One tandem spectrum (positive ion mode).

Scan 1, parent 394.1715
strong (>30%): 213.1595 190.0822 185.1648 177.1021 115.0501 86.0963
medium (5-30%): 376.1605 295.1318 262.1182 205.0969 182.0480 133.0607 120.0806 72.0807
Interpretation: The ion is C17H24N5O6+. Likely class: Polypeptides. RT 7.9 min.
Peak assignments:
  72.0807: C4H10N+
  86.0963: C5H12N+
  115.0501: C4H7N2O2+
  120.0806: C8H10N+
  133.0607: C4H9N2O3+
  177.1021: C10H13N2O+
  182.0480: C11H6N2O+•
  190.0822: C6H12N3O4+
  205.0969: C11H13N2O2+
  213.1595: C11H21N2O2+
  262.1182: C13H16N3O3+
  376.1605: C17H22N5O5+ (loss of H2O)

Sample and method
Species: Homo sapiens
Preparation in this study: UHPLC-MS/MS on Vanquish with Q-Exactive Orbitrap, positive polarity, data-dependent MS2 with different intensity/exclusion settings (IE0, IE1, IE2); pooled reference materials.
Method: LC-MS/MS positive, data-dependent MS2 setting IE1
Material: vaginal fluid
Study: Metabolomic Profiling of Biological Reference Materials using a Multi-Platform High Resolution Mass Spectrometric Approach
